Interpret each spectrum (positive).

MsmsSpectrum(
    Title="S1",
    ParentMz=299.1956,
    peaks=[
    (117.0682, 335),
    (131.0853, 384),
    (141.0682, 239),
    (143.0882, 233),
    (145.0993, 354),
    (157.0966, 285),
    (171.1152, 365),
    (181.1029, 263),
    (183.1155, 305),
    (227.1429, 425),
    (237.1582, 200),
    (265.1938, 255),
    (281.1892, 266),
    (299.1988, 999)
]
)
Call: Best ion formula, uncertain: C18H28NaO2+. Another ion of the same compound would help confirm this. Eluted at 345 s.
Peak formulas, by exact mass: 299.1988: C18H28NaO2+ (precursor) | 281.1892: C18H26NaO+ loss of H2O | 131.0853: C10H11+

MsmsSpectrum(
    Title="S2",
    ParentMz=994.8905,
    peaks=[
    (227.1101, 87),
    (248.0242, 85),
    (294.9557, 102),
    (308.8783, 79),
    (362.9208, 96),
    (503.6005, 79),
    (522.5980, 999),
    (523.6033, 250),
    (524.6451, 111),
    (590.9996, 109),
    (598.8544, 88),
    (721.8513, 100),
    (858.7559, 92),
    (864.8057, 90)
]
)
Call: Best ion formula, uncertain: C64H116NO6+. A better scan would help confirm this. Some main peaks are unassigned, so the spectrum may be mixed. Eluted at 616 s.

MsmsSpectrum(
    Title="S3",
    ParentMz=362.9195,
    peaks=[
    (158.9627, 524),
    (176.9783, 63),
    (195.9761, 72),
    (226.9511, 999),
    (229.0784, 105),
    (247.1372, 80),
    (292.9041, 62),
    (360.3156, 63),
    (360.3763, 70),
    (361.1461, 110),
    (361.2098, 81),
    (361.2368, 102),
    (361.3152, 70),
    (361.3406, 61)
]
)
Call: Likely inorganic or metal-containing ion. Eluted at 624 s.

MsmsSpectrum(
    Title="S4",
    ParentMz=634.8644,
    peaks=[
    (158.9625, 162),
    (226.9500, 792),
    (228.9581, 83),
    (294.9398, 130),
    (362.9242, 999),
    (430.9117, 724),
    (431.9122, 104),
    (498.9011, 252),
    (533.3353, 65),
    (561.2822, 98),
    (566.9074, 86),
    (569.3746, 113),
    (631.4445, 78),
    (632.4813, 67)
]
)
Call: Likely inorganic or metal-containing ion. Eluted at 653 s.

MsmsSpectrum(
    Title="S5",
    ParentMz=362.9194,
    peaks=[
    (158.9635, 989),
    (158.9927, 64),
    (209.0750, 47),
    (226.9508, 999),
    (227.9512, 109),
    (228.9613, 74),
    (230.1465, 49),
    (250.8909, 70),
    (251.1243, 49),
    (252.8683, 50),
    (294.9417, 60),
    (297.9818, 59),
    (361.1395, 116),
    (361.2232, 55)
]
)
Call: Likely inorganic or metal-containing ion. Eluted at 656 s.

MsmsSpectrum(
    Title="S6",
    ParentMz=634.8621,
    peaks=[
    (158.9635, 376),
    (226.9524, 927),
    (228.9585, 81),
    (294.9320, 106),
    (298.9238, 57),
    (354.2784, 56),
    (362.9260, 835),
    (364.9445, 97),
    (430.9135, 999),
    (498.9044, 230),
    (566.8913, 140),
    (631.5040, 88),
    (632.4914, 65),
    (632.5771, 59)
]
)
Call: Likely inorganic or metal-containing ion. Eluted at 683 s.

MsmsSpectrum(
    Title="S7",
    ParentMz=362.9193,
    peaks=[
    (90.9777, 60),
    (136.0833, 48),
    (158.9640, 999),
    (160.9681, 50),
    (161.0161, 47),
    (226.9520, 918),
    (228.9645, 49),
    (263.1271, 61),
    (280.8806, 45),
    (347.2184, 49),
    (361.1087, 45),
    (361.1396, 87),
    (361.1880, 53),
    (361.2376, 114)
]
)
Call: Likely inorganic or metal-containing ion. Eluted at 689 s.

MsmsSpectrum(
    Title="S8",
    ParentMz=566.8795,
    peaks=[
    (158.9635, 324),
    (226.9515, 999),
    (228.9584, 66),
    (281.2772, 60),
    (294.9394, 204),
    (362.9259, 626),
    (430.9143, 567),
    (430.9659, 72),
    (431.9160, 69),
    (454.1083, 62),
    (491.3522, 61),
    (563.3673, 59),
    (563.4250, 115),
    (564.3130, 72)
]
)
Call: Likely inorganic or metal-containing ion. Eluted at 697 s.

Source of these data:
Organism or sample type: Cyanobacteria
MS platform: maXis
Preparation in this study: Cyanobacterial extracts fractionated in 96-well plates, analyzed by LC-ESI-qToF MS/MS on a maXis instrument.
Sample: method: LC-ESI-qToF MS/MS, maXis
Dataset: Cyanobacteria
Accession: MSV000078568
